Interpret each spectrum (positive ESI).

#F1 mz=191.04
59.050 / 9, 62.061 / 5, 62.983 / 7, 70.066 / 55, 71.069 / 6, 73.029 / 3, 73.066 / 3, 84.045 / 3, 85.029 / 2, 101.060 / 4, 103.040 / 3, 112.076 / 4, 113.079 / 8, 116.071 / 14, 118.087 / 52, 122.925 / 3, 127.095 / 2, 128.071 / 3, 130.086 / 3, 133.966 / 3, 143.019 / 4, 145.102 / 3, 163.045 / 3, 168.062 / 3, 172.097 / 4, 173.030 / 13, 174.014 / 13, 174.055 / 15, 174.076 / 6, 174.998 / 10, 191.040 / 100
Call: By mass alone: 73.066 C4H9O+, 59.050 C3H7O+. RT 4.3 min.

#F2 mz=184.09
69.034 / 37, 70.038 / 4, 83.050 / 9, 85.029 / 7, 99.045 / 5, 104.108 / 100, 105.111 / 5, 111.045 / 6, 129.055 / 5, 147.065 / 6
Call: By mass alone: 104.108 C5H14NO+. Commonly read as 104.108 (choline), though other structures fit. RT 4.6 min.

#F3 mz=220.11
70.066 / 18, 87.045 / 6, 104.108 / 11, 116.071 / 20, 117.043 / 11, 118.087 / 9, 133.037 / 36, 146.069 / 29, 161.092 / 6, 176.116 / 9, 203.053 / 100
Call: By mass alone: 118.087 C5H12NO2+, 116.071 C5H10NO2+, 104.108 C5H14NO+, 87.045 C4H7O2+, 70.066 C4H8N+. Commonly read as 70.066 (proline immonium), though other structures fit. RT 4.4 min.

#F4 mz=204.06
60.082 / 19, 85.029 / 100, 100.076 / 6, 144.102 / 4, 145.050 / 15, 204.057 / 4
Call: Unassigned. RT 4.5 min.

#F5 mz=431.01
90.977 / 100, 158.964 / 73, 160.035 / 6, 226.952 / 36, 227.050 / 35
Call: Reads as inorganic or metal-containing ion. RT 4.2 min.

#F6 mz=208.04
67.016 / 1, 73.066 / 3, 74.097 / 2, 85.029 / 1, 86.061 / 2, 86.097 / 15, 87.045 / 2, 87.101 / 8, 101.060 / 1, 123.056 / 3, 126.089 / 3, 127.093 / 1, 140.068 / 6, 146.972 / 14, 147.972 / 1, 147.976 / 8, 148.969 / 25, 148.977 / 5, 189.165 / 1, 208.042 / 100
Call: By mass alone: 87.045 C4H7O2+, 86.061 C4H8NO+, 73.066 C4H9O+. RT 4.4 min.

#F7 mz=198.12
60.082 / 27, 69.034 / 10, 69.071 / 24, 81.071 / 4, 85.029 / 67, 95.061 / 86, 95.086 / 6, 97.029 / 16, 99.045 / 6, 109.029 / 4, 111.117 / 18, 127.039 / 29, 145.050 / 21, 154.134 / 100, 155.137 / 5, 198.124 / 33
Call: Unassigned. RT 4.5 min.

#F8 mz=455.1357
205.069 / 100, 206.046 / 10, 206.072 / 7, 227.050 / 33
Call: Unknown. RT 4.3 min.

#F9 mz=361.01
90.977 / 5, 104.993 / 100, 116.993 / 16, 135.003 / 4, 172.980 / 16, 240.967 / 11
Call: Unassigned. RT 4.2 min.

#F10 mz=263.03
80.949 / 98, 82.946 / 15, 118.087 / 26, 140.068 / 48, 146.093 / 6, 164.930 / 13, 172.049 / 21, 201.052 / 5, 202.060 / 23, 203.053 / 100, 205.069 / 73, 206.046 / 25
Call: No confident match or formula. RT 4.4 min.

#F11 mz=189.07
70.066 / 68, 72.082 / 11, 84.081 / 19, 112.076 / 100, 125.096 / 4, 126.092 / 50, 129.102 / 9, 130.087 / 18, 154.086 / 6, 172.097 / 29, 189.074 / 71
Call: By mass alone: 112.076 C6H10NO+, 84.081 C5H10N+, 72.082 C4H10N+, 70.066 C4H8N+. Commonly read as 84.081 (lysine or pipecolate immonium), 70.066 (proline immonium), though other structures fit. RT 4.4 min.

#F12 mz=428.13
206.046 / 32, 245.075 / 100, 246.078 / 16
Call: Not annotated. RT 4.4 min.

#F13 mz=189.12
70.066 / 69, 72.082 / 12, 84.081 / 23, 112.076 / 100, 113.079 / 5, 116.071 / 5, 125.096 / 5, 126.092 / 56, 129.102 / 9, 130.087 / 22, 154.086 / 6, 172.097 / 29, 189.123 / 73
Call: Not annotated. RT 4.5 min.

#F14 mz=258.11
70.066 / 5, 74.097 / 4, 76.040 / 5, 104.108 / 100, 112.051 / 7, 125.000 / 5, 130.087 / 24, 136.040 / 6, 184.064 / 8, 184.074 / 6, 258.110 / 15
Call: By mass alone: 112.051 C4H6N3O+, 104.108 C5H14NO+, 70.066 C4H8N+. Commonly read as 104.108 (choline), though other structures fit. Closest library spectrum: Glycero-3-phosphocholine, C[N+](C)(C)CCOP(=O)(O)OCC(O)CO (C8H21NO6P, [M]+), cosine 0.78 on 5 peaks; too weak to name it. RT 4.6 min.

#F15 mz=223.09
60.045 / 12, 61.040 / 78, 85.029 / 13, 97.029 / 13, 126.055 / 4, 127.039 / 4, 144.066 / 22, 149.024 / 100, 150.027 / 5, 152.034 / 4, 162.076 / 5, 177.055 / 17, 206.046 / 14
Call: By mass alone: 60.045 C2H6NO+. RT 4.5 min.

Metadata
Source: Aspergillus aculeatus
Instrument: Q Exactive
Project: FAC-MS A terreus
